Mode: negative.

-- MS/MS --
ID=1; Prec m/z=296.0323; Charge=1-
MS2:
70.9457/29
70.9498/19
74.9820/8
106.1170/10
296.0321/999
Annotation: Likely inorganic or metal-containing ion. Retention 5.8 min. CE 21.5.

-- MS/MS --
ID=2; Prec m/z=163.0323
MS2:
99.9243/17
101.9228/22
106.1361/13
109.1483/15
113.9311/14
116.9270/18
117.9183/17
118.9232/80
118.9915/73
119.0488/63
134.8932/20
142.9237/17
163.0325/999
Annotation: Likely inorganic or metal-containing ion. Retention 5.8 min. CE 21.5.

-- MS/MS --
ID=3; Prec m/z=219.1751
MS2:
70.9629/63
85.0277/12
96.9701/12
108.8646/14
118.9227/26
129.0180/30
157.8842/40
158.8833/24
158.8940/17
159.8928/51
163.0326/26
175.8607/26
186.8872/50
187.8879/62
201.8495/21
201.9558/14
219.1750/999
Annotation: Likely inorganic or metal-containing ion. This scan alone may not settle the call. Retention 5.8 min. CE 21.5.

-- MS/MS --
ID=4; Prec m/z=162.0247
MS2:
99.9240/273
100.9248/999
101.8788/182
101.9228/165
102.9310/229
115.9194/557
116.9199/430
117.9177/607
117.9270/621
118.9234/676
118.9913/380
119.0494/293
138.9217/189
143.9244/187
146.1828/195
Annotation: Likely inorganic or metal-containing ion. Retention 5.8 min. CE 21.5.

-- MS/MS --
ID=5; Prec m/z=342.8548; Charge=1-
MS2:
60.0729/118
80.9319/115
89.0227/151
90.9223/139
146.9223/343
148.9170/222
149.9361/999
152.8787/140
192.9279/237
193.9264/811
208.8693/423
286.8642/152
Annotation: Likely inorganic or metal-containing ion. Retention 5.8 min. CE 21.5.

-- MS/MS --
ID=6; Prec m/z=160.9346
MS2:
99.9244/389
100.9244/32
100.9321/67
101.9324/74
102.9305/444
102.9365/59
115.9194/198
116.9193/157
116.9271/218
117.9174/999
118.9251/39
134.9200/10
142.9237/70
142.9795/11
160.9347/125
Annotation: Likely inorganic or metal-containing ion. The spectrum may be mixed. Retention 5.8 min. CE 21.5.

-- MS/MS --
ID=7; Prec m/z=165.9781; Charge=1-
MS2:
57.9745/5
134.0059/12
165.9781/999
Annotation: Likely inorganic or metal-containing ion. This scan alone may not settle the call. Retention 5.8 min. CE 21.5.

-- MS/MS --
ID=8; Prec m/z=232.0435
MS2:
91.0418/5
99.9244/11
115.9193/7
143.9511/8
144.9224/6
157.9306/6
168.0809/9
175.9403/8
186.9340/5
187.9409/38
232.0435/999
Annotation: Likely inorganic or metal-containing ion. Retention 5.8 min. CE 21.5.

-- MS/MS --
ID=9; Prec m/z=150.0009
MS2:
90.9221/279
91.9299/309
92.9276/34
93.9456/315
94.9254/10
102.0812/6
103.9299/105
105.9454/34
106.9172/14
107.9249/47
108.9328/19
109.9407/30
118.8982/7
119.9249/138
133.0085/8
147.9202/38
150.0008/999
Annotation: Likely inorganic or metal-containing ion. The spectrum may be mixed. Retention 5.8 min. CE 21.5.

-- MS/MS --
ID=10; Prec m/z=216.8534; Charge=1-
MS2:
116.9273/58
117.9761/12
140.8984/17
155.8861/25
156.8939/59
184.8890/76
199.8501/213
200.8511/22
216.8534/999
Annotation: Likely inorganic or metal-containing ion. Retention 5.8 min. CE 21.5.

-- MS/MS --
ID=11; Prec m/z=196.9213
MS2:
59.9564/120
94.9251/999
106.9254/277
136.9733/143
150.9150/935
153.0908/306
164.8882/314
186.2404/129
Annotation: Likely inorganic or metal-containing ion. Retention 5.8 min. CE 21.5.

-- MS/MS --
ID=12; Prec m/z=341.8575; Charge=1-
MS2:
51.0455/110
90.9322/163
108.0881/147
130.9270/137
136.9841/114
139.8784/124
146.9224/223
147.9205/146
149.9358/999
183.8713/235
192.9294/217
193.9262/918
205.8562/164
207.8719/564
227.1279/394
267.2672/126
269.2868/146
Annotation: Likely inorganic or metal-containing ion. Retention 5.8 min. CE 21.5.

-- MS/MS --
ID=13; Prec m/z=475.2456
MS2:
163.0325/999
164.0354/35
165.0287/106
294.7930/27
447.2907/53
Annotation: Ion formula probably C25H35N2O7-. Some main peaks are unassigned, so the spectrum may be mixed. Retention 5.9 min. CE 21.5.

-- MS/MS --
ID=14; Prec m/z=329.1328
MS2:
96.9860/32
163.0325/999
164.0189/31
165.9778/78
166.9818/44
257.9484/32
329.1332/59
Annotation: Ion C18H21N2O2S-, likely [M-H]- of C18H22N2O2S; structure open. Retention 5.9 min. CE 21.5.

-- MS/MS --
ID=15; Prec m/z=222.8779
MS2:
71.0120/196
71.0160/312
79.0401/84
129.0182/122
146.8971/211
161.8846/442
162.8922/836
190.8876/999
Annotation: Likely inorganic or metal-containing ion. Retention 5.9 min. CE 21.5.

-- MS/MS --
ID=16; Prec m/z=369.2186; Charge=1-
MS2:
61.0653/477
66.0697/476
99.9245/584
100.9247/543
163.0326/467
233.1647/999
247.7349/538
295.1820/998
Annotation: Ion formula probably C22H29N2O3-. This scan alone may not settle the call. Retention 5.9 min. CE 21.5.

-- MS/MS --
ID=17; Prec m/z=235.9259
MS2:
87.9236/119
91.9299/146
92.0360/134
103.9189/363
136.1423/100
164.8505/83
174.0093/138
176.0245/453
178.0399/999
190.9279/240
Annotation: Likely inorganic or metal-containing ion. This scan alone may not settle the call. Retention 5.9 min. CE 21.5.

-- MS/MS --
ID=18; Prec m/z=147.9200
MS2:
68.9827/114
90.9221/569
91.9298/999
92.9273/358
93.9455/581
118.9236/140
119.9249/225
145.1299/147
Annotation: Likely inorganic or metal-containing ion. Retention 5.9 min. CE 21.5.

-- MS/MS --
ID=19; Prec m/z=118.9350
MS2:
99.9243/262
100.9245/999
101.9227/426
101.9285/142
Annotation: Likely inorganic or metal-containing ion. This scan alone may not settle the call. The spectrum may be mixed. Retention 5.9 min. CE 21.5.

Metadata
Source: Solanum lycopersicum
MS platform: Thermo Q Exactive Plus Orbitrap
Study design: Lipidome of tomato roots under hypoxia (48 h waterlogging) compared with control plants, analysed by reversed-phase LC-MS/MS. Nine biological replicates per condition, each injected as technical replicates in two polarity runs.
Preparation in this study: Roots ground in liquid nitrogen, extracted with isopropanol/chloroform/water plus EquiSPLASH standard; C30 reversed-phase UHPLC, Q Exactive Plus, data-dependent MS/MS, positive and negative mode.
Treatment: control (no waterlogging)
Material: roots
Method: C30 reversed phase, negative mode
Extract: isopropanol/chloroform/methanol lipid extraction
Strain: Moneymaker
Data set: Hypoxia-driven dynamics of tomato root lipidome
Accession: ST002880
